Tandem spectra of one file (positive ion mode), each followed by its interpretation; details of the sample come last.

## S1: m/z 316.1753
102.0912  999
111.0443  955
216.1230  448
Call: Ion formula probably C15H26NO6+. Estimated probability 0.71. The spectrum may be mixed. It comes off at 143 s. Energy setting: 30.
Annotated peaks: 102.0912 = C5H12NO+; 111.0443 = C6H7O2+; 216.1230 = C10H18NO4+

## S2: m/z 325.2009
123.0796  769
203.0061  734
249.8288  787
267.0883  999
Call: Ion formula probably C18H29O5+. This scan alone may not settle the call. Some main peaks are unassigned, so the spectrum may be mixed. The spectrum may be mixed. It comes off at 143 s. Energy setting: 30.

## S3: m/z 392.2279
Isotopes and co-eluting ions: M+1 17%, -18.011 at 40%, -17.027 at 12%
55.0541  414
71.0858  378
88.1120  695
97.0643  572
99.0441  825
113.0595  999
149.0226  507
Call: Ion formula probably C18H34NO8+. This scan alone may not settle the call. Estimated probability 0.73. It comes off at 144 s. Energy setting: 30.
Annotated peaks: 55.0541 = C4H7+; 71.0858 = C5H11+; 88.1120 = C5H14N+; 97.0643 = C6H9O+; 99.0441 = C5H7O2+; 113.0595 = C6H9O2+; 149.0226 = C8H5O3+

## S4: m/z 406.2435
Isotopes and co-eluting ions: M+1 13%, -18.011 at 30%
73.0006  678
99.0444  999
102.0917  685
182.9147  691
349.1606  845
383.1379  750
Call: Ion formula probably C19H36NO8+. This scan alone may not settle the call. Some main peaks are unassigned, so the spectrum may be mixed. It comes off at 144 s. Energy setting: 30.

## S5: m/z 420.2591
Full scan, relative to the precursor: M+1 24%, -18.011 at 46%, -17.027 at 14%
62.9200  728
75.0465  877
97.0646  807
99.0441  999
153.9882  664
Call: Ion formula probably C20H38NO8+. This scan alone may not settle the call. It comes off at 144 s. Energy setting: 30.

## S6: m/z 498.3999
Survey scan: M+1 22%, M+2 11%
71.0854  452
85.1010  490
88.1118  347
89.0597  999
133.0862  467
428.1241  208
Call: Ion formula probably C25H56NO8+. Estimated probability 0.85. It comes off at 144 s. Energy setting: 30.
Annotated peaks: 71.0854 = C5H11+; 85.1010 = C6H13+; 89.0597 = C4H9O2+; 133.0862 = C6H13O3+

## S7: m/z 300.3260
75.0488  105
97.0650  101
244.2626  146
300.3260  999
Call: Composition C19H42NO+; not identified further. The spectrum may be mixed. It comes off at 144 s. Energy setting: 30.

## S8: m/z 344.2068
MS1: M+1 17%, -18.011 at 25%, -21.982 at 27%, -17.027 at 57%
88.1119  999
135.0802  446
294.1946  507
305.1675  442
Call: Ion formula probably C17H30NO6+. Another ion of the same compound would help confirm this. Estimated probability 0.67. It comes off at 144 s. Energy setting: 30.
Annotated peaks: 88.1119 = C5H14N+; 135.0802 = C9H11O+

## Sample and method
Acquired on: Thermo Orbitrap ID-X Tribrid
Method: positive mode lipidomics, C18
Run type: pooled QC
Sample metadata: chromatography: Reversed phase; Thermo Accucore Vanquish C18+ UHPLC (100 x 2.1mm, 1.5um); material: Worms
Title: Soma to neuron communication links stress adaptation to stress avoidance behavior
